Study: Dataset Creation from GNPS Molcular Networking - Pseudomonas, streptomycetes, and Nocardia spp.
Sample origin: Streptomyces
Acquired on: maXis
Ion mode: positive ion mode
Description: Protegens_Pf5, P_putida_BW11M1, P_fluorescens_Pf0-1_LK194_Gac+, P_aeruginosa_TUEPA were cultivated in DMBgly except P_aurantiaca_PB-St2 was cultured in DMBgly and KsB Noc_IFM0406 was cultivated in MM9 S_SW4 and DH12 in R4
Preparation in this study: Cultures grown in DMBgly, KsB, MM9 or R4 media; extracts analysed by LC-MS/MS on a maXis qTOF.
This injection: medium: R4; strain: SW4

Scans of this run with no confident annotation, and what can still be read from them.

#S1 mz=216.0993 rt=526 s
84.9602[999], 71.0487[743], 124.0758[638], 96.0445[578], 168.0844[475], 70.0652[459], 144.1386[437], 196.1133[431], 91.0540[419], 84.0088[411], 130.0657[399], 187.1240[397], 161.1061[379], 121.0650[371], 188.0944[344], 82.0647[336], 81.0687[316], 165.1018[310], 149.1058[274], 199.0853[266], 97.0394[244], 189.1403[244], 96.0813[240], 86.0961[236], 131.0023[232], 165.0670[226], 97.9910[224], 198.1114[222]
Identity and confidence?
Fragments with one fitting formula: 124.0758 C7H10NO+, 121.0650 C8H9O+, 97.0394 C4H5N2O+, 96.0813 C6H10N+, 96.0445 C5H6NO+, 91.0540 C7H7+, 86.0961 C5H12N+, 82.0647 C5H8N+, 70.0652 C4H8N+.

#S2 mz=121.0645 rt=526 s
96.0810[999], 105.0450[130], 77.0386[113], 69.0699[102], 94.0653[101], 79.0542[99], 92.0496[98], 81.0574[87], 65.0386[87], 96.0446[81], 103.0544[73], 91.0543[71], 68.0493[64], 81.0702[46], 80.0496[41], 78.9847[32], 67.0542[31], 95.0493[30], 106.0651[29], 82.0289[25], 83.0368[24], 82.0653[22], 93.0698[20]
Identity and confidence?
The ion is C8H9O+. Much of the strong signal is not assigned to this ion.

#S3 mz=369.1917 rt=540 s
295.1558[999] "C17H19N4O+", 337.1664[587] "C19H21N4O2+", 296.1584[201], 369.1927[182] "C20H25N4O3+ precursor", 338.1697[140], 252.1504[137] "C16H18N3+", 124.0758[135] "C7H10NO+", 175.0867[105] "C10H11N2O+", 152.0946[105] "C8H12N2O+•", 309.1717[100] "C18H21N4O+", 301.0864[99], 211.1445[87] "C11H19N2O2+", 245.1284[81] "C14H17N2O2+", 151.0867[54] "C8H11N2O+", 153.1011[50], 319.0977[44], 294.1480[40], 253.9988[38], 283.0763[34], 253.1535[34], 329.0829[28], 310.1737[27], 268.1435[27], 147.0922[26], 70.0648[24], 193.0977[24], 181.0978[21], 217.0974[21]
Identity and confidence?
Tentative composition C20H25N4O3+. Estimated probability 0.59.

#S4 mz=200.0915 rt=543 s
96.0808[999] "C6H10N+", 124.0758[890] "C7H10NO+", 79.0542[106] "C6H7+", 125.0789[90], 82.0651[76] "C5H8N+", 97.0843[70], 81.0699[63] "C6H9+", 107.0495[27], 140.0712[25], 156.1017[24]
Which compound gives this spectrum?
Likely formula C9H13NO4 ([M+H]+, ion C9H14NO4+). Estimated probability 0.85.

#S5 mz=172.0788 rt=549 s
124.0758[999] "C7H10NO+", 96.0810[386] "C6H10N+", 172.0795[157] "C8H14NOS+ precursor", 130.0670[100], 125.0812[91], 81.0701[81] "C6H9+", 96.0446[73] "C5H6NO+", 69.0700[69] "C5H9+", 88.0138[55], 79.0545[48] "C6H7+", 97.0843[40], 82.0652[39], 68.0490[32], 122.0192[31], 104.0092[21]
Which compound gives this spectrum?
Likely formula C8H13NOS ([M+H]+, ion C8H14NOS+). Estimated probability 0.87.

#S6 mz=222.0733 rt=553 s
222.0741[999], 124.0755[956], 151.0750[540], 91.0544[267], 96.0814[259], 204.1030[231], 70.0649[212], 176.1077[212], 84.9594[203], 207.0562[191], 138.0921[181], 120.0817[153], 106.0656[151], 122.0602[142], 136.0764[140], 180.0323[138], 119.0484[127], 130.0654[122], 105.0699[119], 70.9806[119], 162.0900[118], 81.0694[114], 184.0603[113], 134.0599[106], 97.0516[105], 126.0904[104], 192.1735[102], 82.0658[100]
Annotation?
Fragments with one fitting formula: 138.0921 C8H12NO+, 136.0764 C8H10NO+, 124.0755 C7H10NO+, 122.0602 C7H8NO+, 106.0656 C7H8N+, 96.0814 C6H10N+, 91.0544 C7H7+, 82.0658 C5H8N+, 81.0694 C6H9+, 70.0649 C4H8N+.

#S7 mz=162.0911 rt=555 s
162.0915[999] "C10H12NO+ precursor", 70.9803[932], 124.0759[614] "C7H10NO+", 120.0807[611] "C8H10N+", 134.0966[276] "C9H12N+", 96.0809[243] "C6H10N+", 118.0649[129] "C8H8N+", 81.0695[115] "C6H9+", 69.0701[101] "C5H9+", 132.0813[98] "C9H10N+", 119.0727[97] "C8H9N+•", 79.0542[97] "C6H7+", 106.0649[89] "C7H8N+", 144.0810[89] "C10H10N+", 91.0540[77] "C7H7+", 144.0442[73], 121.0841[67], 56.9647[65], 120.0556[64], 93.0702[60] "C7H9+", 103.0537[60] "C8H7+", 105.0445[57], 130.0650[57] "C9H8N+", 80.0489[56] "C5H6N+", 160.0753[50], 77.0385[48] "C6H5+", 82.0652[45] "C5H8N+", 88.9904[43]
Best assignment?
The ion is C10H12NO+. Estimated probability 1.00.

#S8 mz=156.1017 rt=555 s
96.0810[999] "C6H10N+", 124.0758[474] "C7H10NO+", 79.0541[116] "C6H7+", 82.0651[100] "C5H8N+", 130.0660[99], 72.9867[66], 70.0658[60] "C4H8N+", 97.0827[60], 81.0705[55] "C6H9+", 106.9914[50], 106.0646[44] "C7H8N+", 95.0853[40] "C7H11+", 70.9797[40], 94.0649[39], 78.9969[38], 69.0702[37], 98.0435[36], 63.0020[34], 81.0570[33], 108.0804[33], 91.0547[32], 56.9647[32], 134.9860[32], 83.0722[32], 80.0493[29], 71.9296[29], 125.0798[29], 114.9708[27]
What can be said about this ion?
Likely formula C8H13NO2 ([M+H]+, ion C8H14NO2+). Estimated probability 0.77.
